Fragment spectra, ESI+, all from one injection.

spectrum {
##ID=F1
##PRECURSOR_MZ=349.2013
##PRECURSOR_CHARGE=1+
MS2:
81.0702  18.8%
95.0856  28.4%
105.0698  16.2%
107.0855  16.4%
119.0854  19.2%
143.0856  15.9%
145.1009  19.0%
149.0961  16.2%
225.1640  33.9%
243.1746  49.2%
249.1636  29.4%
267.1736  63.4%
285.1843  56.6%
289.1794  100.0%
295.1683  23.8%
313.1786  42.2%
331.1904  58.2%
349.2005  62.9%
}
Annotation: Likely formula C20H28O5 ([M+H]+, ion C20H29O5+). Confidence 0.84. Eluted at 3.3 min.
Peak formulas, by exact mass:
- m/z 81.0702 C6H9+
- m/z 95.0856 C7H11+
- m/z 105.0698 C8H9+
- m/z 107.0855 C8H11+
- m/z 119.0854 C9H11+
- m/z 143.0856 C11H11+
- m/z 145.1009 C11H13+
- m/z 149.0961 C10H13O+
- m/z 225.1640 C17H21+
- m/z 243.1746 C17H23O+
- m/z 249.1636 C19H21+
- m/z 267.1736 C19H23O+ (CH6O4 lost)
- m/z 285.1843 C19H25O2+ (CH2O2 + H2O lost)
- m/z 289.1794 C18H25O3+ (C2H4O2 lost)
- m/z 295.1683 C20H23O2+ (3 H2O lost)
- m/z 313.1786 C20H25O3+ (2 H2O lost)
- m/z 331.1904 C20H27O4+ (H2O lost)
- m/z 349.2005 C20H29O5+ precursor

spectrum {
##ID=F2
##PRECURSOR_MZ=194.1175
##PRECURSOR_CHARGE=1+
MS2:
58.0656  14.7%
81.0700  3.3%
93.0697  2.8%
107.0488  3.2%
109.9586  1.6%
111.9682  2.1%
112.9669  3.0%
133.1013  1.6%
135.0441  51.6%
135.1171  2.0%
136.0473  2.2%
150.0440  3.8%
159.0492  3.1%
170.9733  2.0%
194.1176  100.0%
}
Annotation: Tentatively (4-carboxyphenyl)methyl-trimethylazanium, C[N+](C)(C)Cc1ccc(C(=O)O)cc1 (C11H16NO2, [M]+). Confidence 0.55. Eluted at 3.3 min.
Ranked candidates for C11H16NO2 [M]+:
- (4-carboxyphenyl)methyl-trimethylazanium, C[N+](C)(C)Cc1ccc(C(=O)O)cc1 (0.55)
- (3-carboxyphenyl)methyl-trimethylazanium, C[N+](C)(C)Cc1cccc(C(=O)O)c1 (0.06)
- none of these (0.39)
Peak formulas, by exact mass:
- m/z 58.0656 C3H8N+
- m/z 81.0700 C6H9+
- m/z 93.0697 C7H9+
- m/z 107.0488 C7H7O+ (C4H9NO lost)
- m/z 135.0441 C8H7O2+ (C3H9N lost)
- m/z 194.1176 C11H16NO2+ precursor

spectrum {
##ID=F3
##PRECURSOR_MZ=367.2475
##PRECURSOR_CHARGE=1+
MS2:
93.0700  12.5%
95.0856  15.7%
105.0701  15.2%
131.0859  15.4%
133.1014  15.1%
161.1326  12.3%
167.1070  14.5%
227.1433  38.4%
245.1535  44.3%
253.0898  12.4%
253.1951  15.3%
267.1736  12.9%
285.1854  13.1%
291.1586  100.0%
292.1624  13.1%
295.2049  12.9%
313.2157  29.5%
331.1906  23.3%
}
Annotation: Likely formula C21H34O5 ([M+H]+, ion C21H35O5+). Eluted at 3.3 min.

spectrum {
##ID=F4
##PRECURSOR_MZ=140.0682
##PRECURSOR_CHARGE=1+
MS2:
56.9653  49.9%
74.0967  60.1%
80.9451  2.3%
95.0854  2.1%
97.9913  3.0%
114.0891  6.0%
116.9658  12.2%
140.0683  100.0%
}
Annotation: Ion formula probably C5H11NNaO2+. The call may need more than this one scan. Much of the strong signal is not assigned to this ion. Eluted at 3.3 min.

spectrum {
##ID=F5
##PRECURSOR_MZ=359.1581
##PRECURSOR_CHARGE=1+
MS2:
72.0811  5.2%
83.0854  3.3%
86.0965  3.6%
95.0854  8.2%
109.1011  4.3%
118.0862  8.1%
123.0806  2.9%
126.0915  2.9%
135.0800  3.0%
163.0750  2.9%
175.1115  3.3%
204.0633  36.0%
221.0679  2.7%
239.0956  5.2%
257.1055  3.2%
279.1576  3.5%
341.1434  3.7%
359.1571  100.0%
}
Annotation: Ion formula probably C17H24N2NaO5+. A better scan would help confirm this. Confidence 0.76. Eluted at 3.4 min.
Peak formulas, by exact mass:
- m/z 72.0811 C4H10N+
- m/z 83.0854 C6H11+
- m/z 86.0965 C5H12N+
- m/z 95.0854 C7H11+
- m/z 109.1011 C8H13+
- m/z 118.0862 C5H12NO2+
- m/z 123.0806 C8H11O+
- m/z 126.0915 C7H12NO+
- m/z 135.0800 C9H11O+
- m/z 163.0750 C10H11O2+
- m/z 175.1115 C12H15O+
- m/z 204.0633 C9H11NNaO3+
- m/z 359.1571 C17H24N2NaO5+ precursor

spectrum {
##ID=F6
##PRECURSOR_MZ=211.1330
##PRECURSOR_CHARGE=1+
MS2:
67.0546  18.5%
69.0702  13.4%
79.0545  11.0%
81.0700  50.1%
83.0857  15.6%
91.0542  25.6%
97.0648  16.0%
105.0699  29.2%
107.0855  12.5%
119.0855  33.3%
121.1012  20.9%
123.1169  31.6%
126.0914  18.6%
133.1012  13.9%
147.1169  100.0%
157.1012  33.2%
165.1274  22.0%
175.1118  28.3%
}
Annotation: A weak lead: FA 12:2;O2, C12H20O4, [M+H-H2O]+. Confidence 0.50. Eluted at 3.4 min.
Peak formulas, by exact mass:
- m/z 67.0546 C5H7+
- m/z 69.0702 C5H9+
- m/z 79.0545 C6H7+
- m/z 81.0700 C6H9+
- m/z 83.0857 C6H11+
- m/z 91.0542 C7H7+
- m/z 97.0648 C6H9O+
- m/z 105.0699 C8H9+
- m/z 107.0855 C8H11+
- m/z 119.0855 C9H11+ (C3H8O3 lost)
- m/z 121.1012 C9H13+ (C3H6O3 lost)
- m/z 123.1169 C9H15+ (C3H4O3 lost)
- m/z 133.1012 C10H13+ (C2H6O3 lost)
- m/z 147.1169 C11H15+ (CH2O2 + H2O lost)
- m/z 157.1012 C12H13+ (3 H2O lost)
- m/z 165.1274 C11H17O+ (CH2O2 lost)
- m/z 175.1118 C12H15O+ (2 H2O lost)

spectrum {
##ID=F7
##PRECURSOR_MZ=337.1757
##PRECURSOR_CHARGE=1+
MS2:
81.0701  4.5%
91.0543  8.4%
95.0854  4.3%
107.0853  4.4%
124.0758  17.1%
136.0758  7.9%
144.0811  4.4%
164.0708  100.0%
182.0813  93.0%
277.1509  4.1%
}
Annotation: Ion formula probably C17H25N2O5+. A better scan would help confirm this. Confidence 0.71. Eluted at 3.4 min.
Peak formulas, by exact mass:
- m/z 81.0701 C6H9+
- m/z 91.0543 C7H7+
- m/z 95.0854 C7H11+
- m/z 107.0853 C8H11+
- m/z 124.0758 C7H10NO+
- m/z 136.0758 C8H10NO+
- m/z 144.0811 C10H10N+
- m/z 164.0708 C9H10NO2+
- m/z 182.0813 C9H12NO3+

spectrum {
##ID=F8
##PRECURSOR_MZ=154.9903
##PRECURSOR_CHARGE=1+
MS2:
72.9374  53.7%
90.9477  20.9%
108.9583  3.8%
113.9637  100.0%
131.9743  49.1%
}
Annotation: Likely inorganic or metal-containing ion. Confidence 0.80. Eluted at 3.4 min.

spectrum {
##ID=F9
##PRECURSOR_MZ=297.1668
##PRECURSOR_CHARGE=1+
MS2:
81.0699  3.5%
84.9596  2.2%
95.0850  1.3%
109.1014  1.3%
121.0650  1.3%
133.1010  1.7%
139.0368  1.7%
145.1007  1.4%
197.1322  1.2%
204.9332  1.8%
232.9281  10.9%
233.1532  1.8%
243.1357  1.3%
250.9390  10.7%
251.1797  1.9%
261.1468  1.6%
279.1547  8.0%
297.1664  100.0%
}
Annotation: Likely inorganic or metal-containing ion. A better scan would help confirm this. Confidence 0.78. Eluted at 3.4 min.

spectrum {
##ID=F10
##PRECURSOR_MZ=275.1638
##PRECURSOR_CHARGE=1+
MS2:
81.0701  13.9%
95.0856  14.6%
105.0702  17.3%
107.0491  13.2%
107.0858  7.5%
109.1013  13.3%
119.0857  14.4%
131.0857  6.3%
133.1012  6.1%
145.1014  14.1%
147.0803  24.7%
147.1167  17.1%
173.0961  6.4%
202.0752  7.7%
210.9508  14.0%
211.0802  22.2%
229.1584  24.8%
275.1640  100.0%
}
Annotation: Tentatively Podocarpic acid, CC1(C(=O)O)CCCC2(C)c3cc(O)ccc3CCC12 (C17H22O3, [M+H]+). Confidence 0.58. Eluted at 3.4 min.
Ranked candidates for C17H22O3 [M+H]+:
- Podocarpic acid, CC1(C(=O)O)CCCC2(C)c3cc(O)ccc3CCC12 (0.58)
- CC12CCC(=O)C=C1CCC1C2=CCCC1(C)C(=O)O (0.09)
- CC12CCCC3(OC1=O)C2CC=C1CC(=O)CCC13C (0.06)
- 13-Hydroxy-8,11,13-podocarpatrien-18-oic acid, CC1(C(=O)O)CCCC2(C)c3ccc(O)cc3CCC12 (0.05)
- none of these (0.22)
Peak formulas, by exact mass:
- m/z 81.0701 C6H9+
- m/z 95.0856 C7H11+
- m/z 105.0702 C8H9+
- m/z 107.0491 C7H7O+
- m/z 107.0858 C8H11+
- m/z 109.1013 C8H13+
- m/z 119.0857 C9H11+
- m/z 131.0857 C10H11+
- m/z 133.1012 C10H13+
- m/z 145.1014 C11H13+
- m/z 147.0803 C10H11O+
- m/z 147.1167 C11H15+
- m/z 173.0961 C12H13O+
- m/z 229.1584 C16H21O+ (CH2O2 lost)
- m/z 275.1640 C17H23O3+ precursor

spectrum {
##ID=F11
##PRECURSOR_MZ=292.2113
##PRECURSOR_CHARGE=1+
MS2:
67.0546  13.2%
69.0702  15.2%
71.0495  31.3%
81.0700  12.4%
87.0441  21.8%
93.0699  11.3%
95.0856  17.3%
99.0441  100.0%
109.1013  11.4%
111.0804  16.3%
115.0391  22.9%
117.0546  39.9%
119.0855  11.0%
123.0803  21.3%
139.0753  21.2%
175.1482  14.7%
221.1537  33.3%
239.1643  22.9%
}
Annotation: A weak lead: FA 14:1;O3, C14H26O5, [M+NH4]+. Confidence 0.72. Eluted at 3.4 min.
Peak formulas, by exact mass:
- m/z 67.0546 C5H7+
- m/z 69.0702 C5H9+
- m/z 71.0495 C4H7O+
- m/z 81.0700 C6H9+
- m/z 87.0441 C4H7O2+
- m/z 93.0699 C7H9+
- m/z 95.0856 C7H11+
- m/z 99.0441 C5H7O2+
- m/z 109.1013 C8H13+
- m/z 111.0804 C7H11O+
- m/z 115.0391 C5H7O3+
- m/z 117.0546 C5H9O3+
- m/z 119.0855 C9H11+
- m/z 123.0803 C8H11O+
- m/z 139.0753 C8H11O2+
- m/z 175.1482 C13H19+
- m/z 221.1537 C14H21O2+ (H9NO3 lost)
- m/z 239.1643 C14H23O3+ (2 H2O + NH3 lost)

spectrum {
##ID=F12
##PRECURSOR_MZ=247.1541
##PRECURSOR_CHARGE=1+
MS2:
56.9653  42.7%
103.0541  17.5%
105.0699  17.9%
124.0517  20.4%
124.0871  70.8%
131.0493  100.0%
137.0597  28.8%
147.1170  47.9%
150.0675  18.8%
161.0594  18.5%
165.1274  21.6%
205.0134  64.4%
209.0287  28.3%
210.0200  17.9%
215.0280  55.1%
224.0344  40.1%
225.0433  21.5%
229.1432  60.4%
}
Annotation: Composition C12H23O5+; not identified further. A better scan would help confirm this. Eluted at 3.4 min.

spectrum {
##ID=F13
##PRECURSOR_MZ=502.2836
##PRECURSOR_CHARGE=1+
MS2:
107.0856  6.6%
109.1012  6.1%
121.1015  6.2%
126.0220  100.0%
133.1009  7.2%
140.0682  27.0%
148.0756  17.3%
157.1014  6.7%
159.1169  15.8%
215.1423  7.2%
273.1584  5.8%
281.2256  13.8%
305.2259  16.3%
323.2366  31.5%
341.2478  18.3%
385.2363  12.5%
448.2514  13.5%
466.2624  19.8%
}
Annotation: Likely formula C25H43NO7S ([M+H]+, ion C25H44NO7S+). Likely class: Steroids and steroid derivatives. Confidence 0.93. Eluted at 3.4 min.
Ranked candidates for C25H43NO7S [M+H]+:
- CC(CC(=O)NCCS(=O)(=O)O)C1CCC2C3C(O)C(O)C4CC(O)CCC4(C)C3CCC12C (in silico) (0.12)
- none of these (0.88)
Peak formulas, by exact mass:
- m/z 107.0856 C8H11+
- m/z 109.1012 C8H13+
- m/z 121.1015 C9H13+
- m/z 126.0220 C2H8NO3S+
- m/z 133.1009 C10H13+
- m/z 148.0756 C9H10NO+
- m/z 157.1014 C12H13+
- m/z 159.1169 C12H15+
- m/z 215.1423 C15H19O+
- m/z 305.2259 C23H29+
- m/z 323.2366 C23H31O+
- m/z 341.2478 C23H33O2+
- m/z 385.2363 C24H33O4+
- m/z 448.2514 C25H38NO4S+ (3 H2O lost)
- m/z 466.2624 C25H40NO5S+ (2 H2O lost)

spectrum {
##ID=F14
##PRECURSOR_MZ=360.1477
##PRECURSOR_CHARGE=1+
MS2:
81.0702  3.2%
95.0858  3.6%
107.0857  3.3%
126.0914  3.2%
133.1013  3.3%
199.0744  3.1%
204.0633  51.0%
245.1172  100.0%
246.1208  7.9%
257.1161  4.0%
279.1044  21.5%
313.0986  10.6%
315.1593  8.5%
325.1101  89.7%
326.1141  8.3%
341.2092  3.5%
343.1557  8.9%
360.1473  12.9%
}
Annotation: Likely formula C16H22O6S ([M+NH4]+, ion C16H26NO6S+). A better scan would help confirm this. Confidence 0.80. Eluted at 3.4 min.
Ranked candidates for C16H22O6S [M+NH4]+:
- C=C1CC(O)C2C(CS(=O)OC)C(=O)OC2C2C(C)C(=O)CC12 (0.11)
- CC1CC2OC(=O)C(CS(C)(=O)=O)C2C(O)C2(C)C(=O)C=CC12 (0.05)
- C=C1CC(O)C2C(CS(C)(=O)=O)C(=O)OC2C2C(C)C(=O)CC12 (0.05)
- none of these (0.79)
Peak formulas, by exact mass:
- m/z 245.1172 C15H17O3+
- m/z 279.1044 C15H19O3S+ (CH7NO3 lost)
- m/z 313.0986 C14H19NO5S+•
- m/z 325.1101 C16H21O5S+ (H2O + NH3 lost)
- m/z 360.1473 C16H26NO6S+ precursor

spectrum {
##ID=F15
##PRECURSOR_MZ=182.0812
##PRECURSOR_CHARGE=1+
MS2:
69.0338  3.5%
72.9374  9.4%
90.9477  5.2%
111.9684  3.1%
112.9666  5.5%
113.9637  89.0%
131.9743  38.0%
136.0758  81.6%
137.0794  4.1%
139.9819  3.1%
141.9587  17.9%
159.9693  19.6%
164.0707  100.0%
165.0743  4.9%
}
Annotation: Ion formula probably C9H12NO3+. Confidence 0.68. Eluted at 3.4 min.
Ranked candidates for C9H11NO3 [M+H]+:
- Tyrosine, NC(Cc1ccc(O)cc1)C(=O)O (0.12)
- none of these (0.88)
Peak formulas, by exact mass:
- m/z 136.0758 C8H10NO+ (CH2O2 lost)
- m/z 164.0707 C9H10NO2+ (H2O lost)

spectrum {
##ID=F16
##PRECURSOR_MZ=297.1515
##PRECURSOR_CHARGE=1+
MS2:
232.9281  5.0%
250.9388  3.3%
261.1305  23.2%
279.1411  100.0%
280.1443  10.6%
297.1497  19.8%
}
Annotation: Losses from the precursor: H2O to 279.1411, 2 H2O to 261.1305. Formula candidates: C16H25O3S+ 0.84. The first would be C16H24O3S as [M+H]+. Under C16H25O3S+: main product ions: 279.1411 C16H23O2S+, 261.1305 C16H21OS+. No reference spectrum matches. Eluted at 3.5 min.

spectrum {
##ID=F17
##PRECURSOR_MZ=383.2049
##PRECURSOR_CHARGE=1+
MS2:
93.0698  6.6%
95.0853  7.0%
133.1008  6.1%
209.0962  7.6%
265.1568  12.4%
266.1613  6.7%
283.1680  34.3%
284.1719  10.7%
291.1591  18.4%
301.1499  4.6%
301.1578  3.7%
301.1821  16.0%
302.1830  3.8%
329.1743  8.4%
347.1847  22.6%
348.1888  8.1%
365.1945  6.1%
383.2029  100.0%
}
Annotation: Losses from the precursor: H2O to 365.1945, 2 H2O to 347.1847, 3 H2O to 329.1743. Low-mass fragments fit 133.1008 C10H13+, 95.0853 C7H11+, 93.0698 C7H9+. No confident formula. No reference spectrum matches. Eluted at 3.5 min.

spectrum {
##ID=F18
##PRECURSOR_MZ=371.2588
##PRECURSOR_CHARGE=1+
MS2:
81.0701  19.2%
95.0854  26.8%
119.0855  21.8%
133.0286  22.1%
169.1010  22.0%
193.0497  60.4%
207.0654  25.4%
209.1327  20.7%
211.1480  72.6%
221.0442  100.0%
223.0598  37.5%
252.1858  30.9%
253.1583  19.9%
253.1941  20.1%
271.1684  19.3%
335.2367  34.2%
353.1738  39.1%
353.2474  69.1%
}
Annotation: Losses from the precursor: H2O to 353.2474, 2 H2O to 335.2367. Low-mass fragments fit 169.1010 C13H13+, 119.0855 C9H11+, 95.0854 C7H11+, 81.0701 C6H9+. No confident formula. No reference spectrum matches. Eluted at 3.5 min.

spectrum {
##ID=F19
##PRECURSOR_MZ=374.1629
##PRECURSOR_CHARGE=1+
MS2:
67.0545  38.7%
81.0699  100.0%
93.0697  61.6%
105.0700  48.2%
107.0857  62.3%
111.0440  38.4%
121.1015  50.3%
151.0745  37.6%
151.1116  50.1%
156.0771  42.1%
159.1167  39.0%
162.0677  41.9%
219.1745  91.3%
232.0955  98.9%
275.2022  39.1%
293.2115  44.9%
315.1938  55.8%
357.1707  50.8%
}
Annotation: Likely formula C17H24O6S ([M+NH4]+, ion C17H28NO6S+). A better scan would help confirm this. Confidence 0.76. Eluted at 3.5 min.
Peak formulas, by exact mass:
- m/z 67.0545 C5H7+
- m/z 81.0699 C6H9+
- m/z 93.0697 C7H9+
- m/z 105.0700 C8H9+
- m/z 107.0857 C8H11+
- m/z 111.0440 C6H7O2+
- m/z 121.1015 C9H13+
- m/z 151.0745 C9H11O2+
- m/z 151.1116 C10H15O+
- m/z 159.1167 C12H15+
- m/z 162.0677 C10H10O2+•
- m/z 219.1745 C15H23O+

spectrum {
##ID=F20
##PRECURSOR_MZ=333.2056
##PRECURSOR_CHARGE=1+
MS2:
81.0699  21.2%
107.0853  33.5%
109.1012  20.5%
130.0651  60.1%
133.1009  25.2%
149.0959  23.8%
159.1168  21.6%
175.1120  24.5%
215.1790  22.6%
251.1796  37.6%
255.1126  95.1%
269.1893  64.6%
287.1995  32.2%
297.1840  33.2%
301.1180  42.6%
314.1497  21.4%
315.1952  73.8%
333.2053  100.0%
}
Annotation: Likely formula C20H28O4 ([M+H]+, ion C20H29O4+). A better scan would help confirm this. Confidence 0.84. Eluted at 3.5 min.
Peak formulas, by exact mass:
- m/z 81.0699 C6H9+
- m/z 107.0853 C8H11+
- m/z 109.1012 C8H13+
- m/z 133.1009 C10H13+
- m/z 149.0959 C10H13O+
- m/z 159.1168 C12H15+
- m/z 175.1120 C12H15O+
- m/z 215.1790 C16H23+
- m/z 251.1796 C19H23+ (CH6O4 lost)
- m/z 269.1893 C19H25O+ (CH2O2 + H2O lost)
- m/z 287.1995 C19H27O2+ (CH2O2 lost)
- m/z 297.1840 C20H25O2+ (2 H2O lost)
- m/z 315.1952 C20H27O3+ (H2O lost)
- m/z 333.2053 C20H29O4+ precursor

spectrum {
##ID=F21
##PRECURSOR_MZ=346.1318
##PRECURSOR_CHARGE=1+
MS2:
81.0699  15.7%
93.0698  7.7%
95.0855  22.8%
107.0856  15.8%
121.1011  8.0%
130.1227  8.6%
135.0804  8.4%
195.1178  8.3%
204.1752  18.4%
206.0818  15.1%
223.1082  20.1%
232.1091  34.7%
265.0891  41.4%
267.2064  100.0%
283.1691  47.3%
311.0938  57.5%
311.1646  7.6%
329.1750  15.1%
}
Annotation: Low-mass fragments fit 135.0804 C9H11O+, 130.1227 C7H16NO+, 121.1011 C9H13+, 107.0856 C8H11+, 95.0855 C7H11+, 93.0698 C7H9+, 81.0699 C6H9+. No confident formula. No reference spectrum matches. Eluted at 3.5 min.

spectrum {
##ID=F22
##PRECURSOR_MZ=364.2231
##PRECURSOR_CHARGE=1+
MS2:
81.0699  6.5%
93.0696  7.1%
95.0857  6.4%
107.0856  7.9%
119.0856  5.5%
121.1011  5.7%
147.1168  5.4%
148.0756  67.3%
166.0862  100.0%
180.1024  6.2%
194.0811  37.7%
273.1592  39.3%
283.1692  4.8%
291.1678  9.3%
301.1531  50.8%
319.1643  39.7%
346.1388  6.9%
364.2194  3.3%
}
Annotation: Losses from the precursor: C3H9NO2 to 273.1592. Low-mass fragments fit 147.1168 C11H15+, 121.1011 C9H13+, 119.0856 C9H11+, 107.0856 C8H11+, 95.0857 C7H11+, 93.0696 C7H9+, 81.0699 C6H9+. No confident formula. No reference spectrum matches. Eluted at 3.5 min.

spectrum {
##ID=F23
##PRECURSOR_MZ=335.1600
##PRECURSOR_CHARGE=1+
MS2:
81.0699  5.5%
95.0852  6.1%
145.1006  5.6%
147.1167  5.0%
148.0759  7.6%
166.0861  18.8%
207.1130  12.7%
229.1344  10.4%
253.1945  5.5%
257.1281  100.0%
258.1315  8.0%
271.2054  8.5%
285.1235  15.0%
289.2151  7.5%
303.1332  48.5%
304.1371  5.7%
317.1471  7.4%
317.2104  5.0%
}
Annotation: Ion formula probably C17H23N2O5+. Another ion of the same compound would help confirm this. Confidence 0.81. Eluted at 3.6 min.
Peak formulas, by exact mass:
- m/z 81.0699 C6H9+
- m/z 95.0852 C7H11+
- m/z 145.1006 C11H13+
- m/z 147.1167 C11H15+
- m/z 148.0759 C9H10NO+
- m/z 166.0861 C9H12NO2+
- m/z 207.1130 C11H15N2O2+
- m/z 229.1344 C14H17N2O+
- m/z 257.1281 C15H17N2O2+ (C2H6O3 lost)
- m/z 285.1235 C16H17N2O3+ (CH6O2 lost)
- m/z 303.1332 C16H19N2O4+ (CH4O lost)

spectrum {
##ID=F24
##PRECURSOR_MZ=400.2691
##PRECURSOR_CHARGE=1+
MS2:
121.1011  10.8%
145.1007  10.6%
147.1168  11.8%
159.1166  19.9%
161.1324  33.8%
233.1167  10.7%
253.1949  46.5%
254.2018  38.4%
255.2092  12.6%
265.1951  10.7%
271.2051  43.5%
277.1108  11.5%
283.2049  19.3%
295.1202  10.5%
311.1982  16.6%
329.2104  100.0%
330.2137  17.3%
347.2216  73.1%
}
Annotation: Tentatively CC12CCC(O)CC1CCC1C2C(O)CC2(C)C1CCC2(O)C(O)C(=O)O or a related isomer (C21H34O6, [M+NH4]+). Likely class: Steroids and steroid derivatives. Confidence 0.52. Eluted at 3.6 min.
Ranked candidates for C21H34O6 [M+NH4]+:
- CC12CCC(O)CC1CCC1C2C(O)CC2(C)C1CCC2(O)C(O)C(=O)O (0.37)
- none of these (0.63)
Peak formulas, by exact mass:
- m/z 121.1011 C9H13+
- m/z 145.1007 C11H13+
- m/z 147.1168 C11H15+
- m/z 159.1166 C12H15+
- m/z 161.1324 C12H17+
- m/z 253.1949 C19H25+
- m/z 254.2018 C19H26+•
- m/z 265.1951 C20H25+
- m/z 271.2051 C19H27O+
- m/z 283.2049 C20H27O+
- m/z 329.2104 C21H29O3+ (H9NO3 lost)
- m/z 347.2216 C21H31O4+ (2 H2O + NH3 lost)

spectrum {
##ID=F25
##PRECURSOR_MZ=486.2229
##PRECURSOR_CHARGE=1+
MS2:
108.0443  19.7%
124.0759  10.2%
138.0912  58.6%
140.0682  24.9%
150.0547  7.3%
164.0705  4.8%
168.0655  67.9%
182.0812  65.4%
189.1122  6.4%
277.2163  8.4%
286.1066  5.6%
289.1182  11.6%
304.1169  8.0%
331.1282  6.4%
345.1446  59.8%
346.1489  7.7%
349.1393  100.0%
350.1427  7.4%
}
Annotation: Low-mass fragments fit 168.0655 C8H10NO3+, 138.0912 C8H12NO+, 124.0759 C7H10NO+, 108.0443 C6H6NO+. Formula candidates: C25H32N3O7+ 0.19. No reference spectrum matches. Eluted at 3.6 min.

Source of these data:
Organism: Mus musculus
Instrument: Q Exactive
Preparation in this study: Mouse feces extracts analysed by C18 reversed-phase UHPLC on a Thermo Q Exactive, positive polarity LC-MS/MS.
Sample metadata: genotype: wild type; medium: high-fat diet; material: feces
Study: SEED - Fpr1
